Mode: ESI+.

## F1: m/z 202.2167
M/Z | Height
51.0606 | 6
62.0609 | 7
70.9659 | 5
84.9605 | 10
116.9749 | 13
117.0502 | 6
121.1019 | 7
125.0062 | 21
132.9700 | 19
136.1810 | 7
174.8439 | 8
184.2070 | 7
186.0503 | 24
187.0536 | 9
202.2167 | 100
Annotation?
Best ion formula, uncertain: C12H28NO+. Observed at 224 s.

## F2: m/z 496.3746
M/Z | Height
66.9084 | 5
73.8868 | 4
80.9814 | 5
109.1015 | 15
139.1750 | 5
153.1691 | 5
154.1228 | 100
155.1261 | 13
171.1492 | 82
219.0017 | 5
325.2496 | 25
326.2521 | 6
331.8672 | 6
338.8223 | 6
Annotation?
Formula candidates: C27H50N3O5+ (58% of fragment height). If right, neutral C27H49N3O5, [M+H]+. If C27H50N3O5+: assigned ions: 325.2496 C18H33N2O3+, 171.1492 C9H19N2O+, 154.1228 C9H16NO+, 109.1015 C8H13+, 80.9814 HO5+. Observed at 230 s.

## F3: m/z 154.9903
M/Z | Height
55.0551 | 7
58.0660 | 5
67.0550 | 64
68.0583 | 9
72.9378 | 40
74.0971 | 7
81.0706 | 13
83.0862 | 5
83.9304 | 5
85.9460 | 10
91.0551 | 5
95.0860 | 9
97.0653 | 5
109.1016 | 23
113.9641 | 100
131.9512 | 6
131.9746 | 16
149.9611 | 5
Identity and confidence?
Probably not a sample metabolite as such: iron adduct ion, FeC4H7N2O+. (p = 0.94). Observed at 233 s.

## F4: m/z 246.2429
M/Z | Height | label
57.0707 | 1 | C4H9+
70.0659 | 3 | 
88.0763 | 7 | 
102.0919 | 3 | 
106.0867 | 5 | 
124.0872 | 14 | 
125.0905 | 1 | 
202.2169 | 1 | C12H28NO+ (loss of C2H4O)
228.2323 | 5 | C14H30NO+ (loss of H2O)
229.2357 | 1 | 
246.2429 | 100 | C14H32NO2+ precursor
What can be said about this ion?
Ion formula C14H32NO2+; adduct and structure open. (p = 1.00). Observed at 223 s.

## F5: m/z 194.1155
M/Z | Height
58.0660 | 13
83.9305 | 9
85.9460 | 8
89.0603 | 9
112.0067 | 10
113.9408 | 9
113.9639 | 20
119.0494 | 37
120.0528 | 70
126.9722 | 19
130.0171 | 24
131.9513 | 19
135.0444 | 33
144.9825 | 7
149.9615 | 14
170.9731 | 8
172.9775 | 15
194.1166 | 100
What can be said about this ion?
Reads as inorganic or metal-containing ion. A better scan would help confirm this. (p = 0.78). Observed at 238 s.

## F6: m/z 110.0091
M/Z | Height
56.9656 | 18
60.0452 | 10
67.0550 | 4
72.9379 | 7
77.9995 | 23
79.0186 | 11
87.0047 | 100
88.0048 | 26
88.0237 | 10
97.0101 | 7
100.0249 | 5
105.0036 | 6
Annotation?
Probably not a sample metabolite as such: magnesium adduct ion, MgC3H4NO2+. (p = 0.94). Observed at 234 s.

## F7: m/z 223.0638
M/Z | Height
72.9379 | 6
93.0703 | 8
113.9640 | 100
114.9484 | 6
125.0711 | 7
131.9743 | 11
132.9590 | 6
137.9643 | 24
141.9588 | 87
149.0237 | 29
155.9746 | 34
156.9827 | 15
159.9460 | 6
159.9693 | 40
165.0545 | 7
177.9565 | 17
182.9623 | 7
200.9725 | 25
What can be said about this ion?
Reads as inorganic or metal-containing ion. (p = 0.80). Observed at 249 s.

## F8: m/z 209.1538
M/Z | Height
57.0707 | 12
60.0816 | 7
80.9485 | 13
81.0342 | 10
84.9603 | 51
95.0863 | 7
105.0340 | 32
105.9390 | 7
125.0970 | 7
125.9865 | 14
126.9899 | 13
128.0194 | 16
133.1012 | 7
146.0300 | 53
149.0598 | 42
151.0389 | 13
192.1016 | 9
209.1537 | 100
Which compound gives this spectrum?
Ion formula C13H21O2+; adduct and structure open. A better scan would help confirm this. Much of the strong signal is not assigned to this ion. Observed at 224 s.

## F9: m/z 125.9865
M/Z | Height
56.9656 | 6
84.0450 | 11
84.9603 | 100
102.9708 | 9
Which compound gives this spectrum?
Probably not a sample metabolite as such: calcium adduct ion, CaC3H4NO2+. (p = 0.65). Observed at 245 s.

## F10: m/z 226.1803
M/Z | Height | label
67.0551 | 22 | C5H7+
69.0706 | 28 | C5H9+
81.0706 | 49 | C6H9+
83.0862 | 54 | C6H11+
84.9604 | 33 | 
90.9772 | 100 | 
95.0861 | 46 | C7H11+
97.1017 | 24 | C7H13+
107.0860 | 29 | C8H11+
121.1014 | 33 | C9H13+
143.9972 | 34 | 
162.0077 | 26 | 
163.1483 | 37 | C12H19+ (loss of CH5NO2)
173.1328 | 21 | C13H17+ (loss of 2 H2O + NH3)
180.1749 | 97 | C12H22N+ (loss of CH2O2)
208.1698 | 28 | C13H22NO+ (loss of H2O)
209.1540 | 46 | C13H21O2+ (loss of NH3)
226.1803 | 87 | C13H24NO2+ precursor
What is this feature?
Best ion formula, uncertain: C13H24NO2+. (p = 0.88). Observed at 229 s.

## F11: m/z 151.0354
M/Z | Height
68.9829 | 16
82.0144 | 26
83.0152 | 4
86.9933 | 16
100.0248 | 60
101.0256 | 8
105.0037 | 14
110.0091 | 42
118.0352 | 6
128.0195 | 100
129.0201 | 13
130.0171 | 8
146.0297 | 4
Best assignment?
Probably not a sample metabolite as such: magnesium adduct ion, MgC5H7N2O2+. (p = 0.79). Observed at 243 s.

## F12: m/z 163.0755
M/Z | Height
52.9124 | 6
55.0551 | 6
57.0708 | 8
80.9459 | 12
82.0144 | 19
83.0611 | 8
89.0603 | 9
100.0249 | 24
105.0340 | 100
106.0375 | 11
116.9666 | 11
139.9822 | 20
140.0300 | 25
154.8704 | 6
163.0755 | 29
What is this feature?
Ion formula C10H11O2+; adduct and structure open. Possibly formed in the source. Observed at 229 s.

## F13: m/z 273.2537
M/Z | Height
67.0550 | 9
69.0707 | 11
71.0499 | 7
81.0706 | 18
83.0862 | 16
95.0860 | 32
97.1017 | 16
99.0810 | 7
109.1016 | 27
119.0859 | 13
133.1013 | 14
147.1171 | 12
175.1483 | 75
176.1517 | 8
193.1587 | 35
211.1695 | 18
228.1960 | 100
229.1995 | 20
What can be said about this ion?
Losses from the precursor: C2H7N to 228.1960. Formula candidates: C15H33N2O2+ (66% of fragment height). Observed at 251 s.

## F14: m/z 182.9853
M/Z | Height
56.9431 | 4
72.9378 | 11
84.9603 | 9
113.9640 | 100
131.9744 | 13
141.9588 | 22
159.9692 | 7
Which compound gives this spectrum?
Reads as inorganic or metal-containing ion. (p = 0.80). Observed at 251 s.

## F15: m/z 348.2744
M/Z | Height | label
69.0707 | 16 | C5H9+
81.0705 | 21 | C6H9+
85.1019 | 42 | C6H13+
95.0861 | 23 | C7H11+
109.1018 | 13 | C8H13+
113.0965 | 36 | C7H13O+
121.1014 | 27 | C9H13+
139.1118 | 16 | C9H15O+
141.1276 | 11 | C9H17O+
147.1170 | 13 | C11H15+
155.1067 | 15 | C9H15O2+
165.1275 | 14 | C11H17O+
185.1174 | 34 | C10H17O3+
211.1331 | 12 | 
277.2159 | 48 | C18H29O2+ (loss of H9NO3)
278.2197 | 14 | 
295.2268 | 100 | C18H31O3+ (loss of 2 H2O + NH3)
296.2301 | 22 | 
Annotation?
Tentatively the lipid FA 18:1;O3 (C18H34O5, [M+NH4]+). (p = 0.55). Observed at 248 s.

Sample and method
Instrument: Q Exactive
Study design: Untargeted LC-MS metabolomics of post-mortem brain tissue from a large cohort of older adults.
Sample: run type: blank
Title: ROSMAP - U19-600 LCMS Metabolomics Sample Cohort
Tags: brain
MassIVE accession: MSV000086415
